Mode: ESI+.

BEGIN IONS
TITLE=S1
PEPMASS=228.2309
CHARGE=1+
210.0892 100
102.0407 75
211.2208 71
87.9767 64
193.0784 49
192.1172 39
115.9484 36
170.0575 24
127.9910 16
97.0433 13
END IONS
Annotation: Tentative composition C14H30NO+. Much of the strong signal is not assigned to this ion. Retention time: 1267 s.

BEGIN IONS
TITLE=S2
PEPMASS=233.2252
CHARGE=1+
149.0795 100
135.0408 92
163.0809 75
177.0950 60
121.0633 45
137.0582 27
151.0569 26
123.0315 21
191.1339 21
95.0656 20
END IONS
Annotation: The ion is C17H29+. This scan alone may not settle the call. Much of the strong signal is not assigned to this ion. Retention time: 1333 s.

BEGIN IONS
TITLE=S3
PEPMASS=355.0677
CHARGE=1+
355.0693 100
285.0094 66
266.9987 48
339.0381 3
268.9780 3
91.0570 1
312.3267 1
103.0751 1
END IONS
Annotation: Reads as siloxane background ion. Retention time: 1310 s.

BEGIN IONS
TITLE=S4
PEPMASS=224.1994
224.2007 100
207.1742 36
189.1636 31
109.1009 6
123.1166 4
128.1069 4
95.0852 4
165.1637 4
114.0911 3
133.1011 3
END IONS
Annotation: Tentatively the lipid FA 14:2 amide (C14H25NO, [M+H]+). Retention time: 1282 s.
Peak formulas, by exact mass: 95.0852: C7H11+; 109.1009: C8H13+; 114.0911: C6H12NO+; 123.1166: C9H15+; 128.1069: C7H14NO+ loss of C7H12; 165.1637: C12H21+ loss of C2H5NO; 189.1636: C14H21+ loss of H2O + NH3; 207.1742: C14H23O+ loss of NH3; 224.2007: C14H26NO+ precursor

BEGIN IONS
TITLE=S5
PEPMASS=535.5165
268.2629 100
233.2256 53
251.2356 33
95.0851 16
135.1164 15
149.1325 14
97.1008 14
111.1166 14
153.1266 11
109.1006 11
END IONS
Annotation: Tentative composition C34H67N2O2+. Retention time: 1332 s.
Peak formulas, by exact mass: 95.0851: C7H11+; 97.1008: C7H13+; 109.1006: C8H13+; 111.1166: C8H15+; 135.1164: C10H15+; 149.1325: C11H17+; 153.1266: C10H17O+; 233.2256: C17H29+; 268.2629: C17H34NO+

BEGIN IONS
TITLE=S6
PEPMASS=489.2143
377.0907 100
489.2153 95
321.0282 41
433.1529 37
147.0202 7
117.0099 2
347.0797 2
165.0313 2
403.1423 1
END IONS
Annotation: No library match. Formula candidates: C23H39O7P2+, score 0.36; C28H35NaO4P+, score 0.09. Precursor loses C4H8 to 433.1529. Retention time: 1242 s.

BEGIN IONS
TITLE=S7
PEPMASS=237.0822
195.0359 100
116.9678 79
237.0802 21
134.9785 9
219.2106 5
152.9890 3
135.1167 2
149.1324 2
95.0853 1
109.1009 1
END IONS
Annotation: Reads as calcium adduct ion (CaC8H21O3S+). Retention time: 1319 s.

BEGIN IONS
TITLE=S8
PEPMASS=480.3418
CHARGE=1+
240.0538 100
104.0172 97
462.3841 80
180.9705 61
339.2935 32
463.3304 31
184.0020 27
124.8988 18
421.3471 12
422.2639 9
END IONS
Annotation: Tentative composition C24H51NO6P+. This scan alone may not settle the call. Retention time: 1254 s.

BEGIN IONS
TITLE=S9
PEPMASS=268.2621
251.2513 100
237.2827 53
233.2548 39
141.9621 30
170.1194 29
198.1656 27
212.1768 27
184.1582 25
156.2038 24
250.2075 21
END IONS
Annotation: Tentative composition C17H34NO+. This scan alone may not settle the call. Much of the strong signal is not assigned to this ion. Retention time: 1263 s.

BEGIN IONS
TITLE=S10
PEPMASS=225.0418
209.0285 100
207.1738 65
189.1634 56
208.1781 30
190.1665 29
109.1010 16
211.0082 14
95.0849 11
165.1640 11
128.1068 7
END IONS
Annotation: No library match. No confident formula. Retention time: 1271 s.

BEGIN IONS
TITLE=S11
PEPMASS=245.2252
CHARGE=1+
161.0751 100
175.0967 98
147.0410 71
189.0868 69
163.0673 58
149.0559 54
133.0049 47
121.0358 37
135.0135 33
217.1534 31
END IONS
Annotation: The ion is C18H29+. Another ion of the same compound would help confirm this. Much of the strong signal is not assigned to this ion. Retention time: 1349 s.

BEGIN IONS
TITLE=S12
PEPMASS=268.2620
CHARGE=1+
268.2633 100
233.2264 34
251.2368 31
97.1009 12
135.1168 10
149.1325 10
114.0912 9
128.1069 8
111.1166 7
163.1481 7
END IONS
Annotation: Tentatively the lipid FA 17:1 amide (C17H33NO, [M+H]+). Retention time: 1323 s.
Peak formulas, by exact mass: 97.1009: C7H13+; 111.1166: C8H15+; 114.0912: C6H12NO+; 128.1069: C7H14NO+; 135.1168: C10H15+; 233.2264: C17H29+ loss of H2O + NH3; 251.2368: C17H31O+ loss of NH3; 268.2633: C17H34NO+ precursor

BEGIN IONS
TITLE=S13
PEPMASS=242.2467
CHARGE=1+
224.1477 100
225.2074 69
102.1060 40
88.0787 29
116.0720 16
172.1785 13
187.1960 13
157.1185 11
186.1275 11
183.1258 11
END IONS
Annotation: Tentative composition C15H32NO+. Much of the strong signal is not assigned to this ion. Retention time: 1316 s.

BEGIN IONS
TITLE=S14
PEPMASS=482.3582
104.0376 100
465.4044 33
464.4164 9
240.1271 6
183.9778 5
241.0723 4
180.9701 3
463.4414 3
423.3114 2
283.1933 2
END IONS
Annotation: The ion is C24H53NO6P+. This scan alone may not settle the call. Retention time: 1257 s.

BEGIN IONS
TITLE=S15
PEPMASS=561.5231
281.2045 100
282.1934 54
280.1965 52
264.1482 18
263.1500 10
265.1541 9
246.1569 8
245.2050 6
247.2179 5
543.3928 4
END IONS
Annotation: Tentative composition C36H67N2O2+. What was isolated is the M+2 isotope of that ion. Retention time: 1274 s.

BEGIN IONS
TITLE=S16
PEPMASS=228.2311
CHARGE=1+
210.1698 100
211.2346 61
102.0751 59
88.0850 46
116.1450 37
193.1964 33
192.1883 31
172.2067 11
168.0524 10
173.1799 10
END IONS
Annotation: Tentative composition C14H30NO+. Much of the strong signal is not assigned to this ion. Retention time: 1330 s.

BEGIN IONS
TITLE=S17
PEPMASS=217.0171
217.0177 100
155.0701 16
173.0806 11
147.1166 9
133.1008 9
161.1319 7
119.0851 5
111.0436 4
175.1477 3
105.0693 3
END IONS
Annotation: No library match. No confident formula. Fragments with one fitting formula: 111.0436 C6H7O2+. Retention time: 1320 s.

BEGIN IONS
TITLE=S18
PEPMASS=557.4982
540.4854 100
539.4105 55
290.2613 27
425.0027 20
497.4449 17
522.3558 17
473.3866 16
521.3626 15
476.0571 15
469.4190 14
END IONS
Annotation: Tentative composition C34H66N2NaO2+. Another ion of the same compound would help confirm this. Much of the strong signal is not assigned to this ion. Retention time: 1346 s.

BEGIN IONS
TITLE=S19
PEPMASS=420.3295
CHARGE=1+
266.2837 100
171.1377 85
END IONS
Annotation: Tentative composition C22H46NO6+. Retention time: 1307 s.
Peak formulas, by exact mass: 171.1377: C10H19O2+; 266.2837: C18H36N+

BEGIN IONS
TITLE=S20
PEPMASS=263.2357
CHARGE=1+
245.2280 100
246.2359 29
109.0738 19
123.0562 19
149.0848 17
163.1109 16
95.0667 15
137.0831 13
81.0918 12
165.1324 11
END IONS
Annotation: Tentative composition C18H31O+. This scan alone may not settle the call. Retention time: 1330 s.

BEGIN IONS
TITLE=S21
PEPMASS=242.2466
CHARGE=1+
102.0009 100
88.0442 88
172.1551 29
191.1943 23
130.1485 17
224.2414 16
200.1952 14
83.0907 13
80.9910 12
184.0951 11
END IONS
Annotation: Tentative composition C15H32NO+. Much of the strong signal is not assigned to this ion. Retention time: 1252 s.

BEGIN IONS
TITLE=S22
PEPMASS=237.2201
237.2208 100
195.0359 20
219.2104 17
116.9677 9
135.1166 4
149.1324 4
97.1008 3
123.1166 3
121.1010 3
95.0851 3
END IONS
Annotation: The ion is C16H29O+. Retention time: 1252 s.
Peak formulas, by exact mass: 95.0851: C7H11+; 97.1008: C7H13+; 121.1010: C9H13+; 123.1166: C9H15+; 135.1166: C10H15+; 149.1324: C11H17+ loss of C5H12O; 219.2104: C16H27+ loss of H2O; 237.2208: C16H29O+ precursor

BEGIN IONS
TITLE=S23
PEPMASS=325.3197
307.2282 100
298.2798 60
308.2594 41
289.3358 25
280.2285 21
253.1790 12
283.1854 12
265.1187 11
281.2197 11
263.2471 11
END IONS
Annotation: Tentative composition C20H41N2O+. This scan alone may not settle the call. Much of the strong signal is not assigned to this ion. Retention time: 1295 s.

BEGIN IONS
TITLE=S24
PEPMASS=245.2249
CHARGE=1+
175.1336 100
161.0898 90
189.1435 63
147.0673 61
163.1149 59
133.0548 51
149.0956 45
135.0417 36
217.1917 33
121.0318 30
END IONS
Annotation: Tentative composition C18H29+. Another ion of the same compound would help confirm this. Much of the strong signal is not assigned to this ion. Retention time: 1286 s.

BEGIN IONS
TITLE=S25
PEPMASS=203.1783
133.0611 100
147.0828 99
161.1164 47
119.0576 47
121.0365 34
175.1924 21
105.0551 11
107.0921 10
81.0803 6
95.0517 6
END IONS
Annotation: The ion is C15H23+. This scan alone may not settle the call. Much of the strong signal is not assigned to this ion. Retention time: 1294 s.

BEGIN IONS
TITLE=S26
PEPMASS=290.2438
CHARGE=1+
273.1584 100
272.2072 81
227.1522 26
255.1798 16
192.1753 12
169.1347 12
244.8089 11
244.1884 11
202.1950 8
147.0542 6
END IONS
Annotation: Tentative composition C17H33NNaO+. Another ion of the same compound would help confirm this. Much of the strong signal is not assigned to this ion. Retention time: 1331 s.

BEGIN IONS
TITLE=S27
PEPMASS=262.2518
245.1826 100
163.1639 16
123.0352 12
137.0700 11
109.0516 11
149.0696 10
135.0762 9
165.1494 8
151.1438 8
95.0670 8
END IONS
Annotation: The ion is C18H32N+. Another ion of the same compound would help confirm this. Much of the strong signal is not assigned to this ion. Retention time: 1287 s.

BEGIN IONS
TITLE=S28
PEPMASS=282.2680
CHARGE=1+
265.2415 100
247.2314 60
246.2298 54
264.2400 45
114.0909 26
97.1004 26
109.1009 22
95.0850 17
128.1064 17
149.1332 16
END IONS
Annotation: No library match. No confident formula. Precursor loses NH3 to 265.2415, H2O + NH3 to 247.2314. Retention time: 1314 s.

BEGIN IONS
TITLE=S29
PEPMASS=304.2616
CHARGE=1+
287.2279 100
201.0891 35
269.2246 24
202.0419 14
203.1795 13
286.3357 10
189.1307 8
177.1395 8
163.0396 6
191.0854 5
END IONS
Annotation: Tentative composition C20H34NO+. Retention time: 1341 s.

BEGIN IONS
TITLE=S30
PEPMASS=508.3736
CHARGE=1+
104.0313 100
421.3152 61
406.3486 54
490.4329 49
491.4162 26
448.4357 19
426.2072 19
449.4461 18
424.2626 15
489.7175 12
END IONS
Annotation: Tentative composition C26H55NO6P+. This scan alone may not settle the call. Much of the strong signal is not assigned to this ion. Retention time: 1313 s.

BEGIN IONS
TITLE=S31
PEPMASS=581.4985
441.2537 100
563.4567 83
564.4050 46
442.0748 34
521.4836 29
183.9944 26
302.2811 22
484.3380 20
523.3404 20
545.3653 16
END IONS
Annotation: Tentative composition C36H66N2NaO2+. Another ion of the same compound would help confirm this. Retention time: 1277 s.

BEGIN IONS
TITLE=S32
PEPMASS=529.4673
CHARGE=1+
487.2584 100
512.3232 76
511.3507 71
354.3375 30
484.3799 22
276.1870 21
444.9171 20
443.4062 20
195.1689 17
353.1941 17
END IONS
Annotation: Tentative composition C32H62N2NaO2+. Another ion of the same compound would help confirm this. Much of the strong signal is not assigned to this ion. Retention time: 1247 s.

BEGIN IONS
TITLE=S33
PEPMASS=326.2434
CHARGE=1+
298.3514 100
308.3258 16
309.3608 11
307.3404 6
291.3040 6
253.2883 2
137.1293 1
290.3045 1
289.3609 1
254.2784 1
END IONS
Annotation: Tentative composition C20H33NNaO+. Another ion of the same compound would help confirm this. Much of the strong signal is not assigned to this ion. Retention time: 1283 s.

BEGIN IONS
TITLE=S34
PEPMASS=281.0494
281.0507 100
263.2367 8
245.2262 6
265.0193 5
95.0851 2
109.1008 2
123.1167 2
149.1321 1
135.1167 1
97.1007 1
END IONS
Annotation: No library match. No confident formula. Fragments with one fitting formula: 95.0851 C7H11+. Retention time: 1255 s.

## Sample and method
Sample origin: Homo sapiens
Instrument: LTQ Orbitrap Velos
Method: lipidomics, positive mode
Treatment: MERS-CoV expressing RFP infection
Time: 7 hours
Material: Calu-3 2B4 cells
Project: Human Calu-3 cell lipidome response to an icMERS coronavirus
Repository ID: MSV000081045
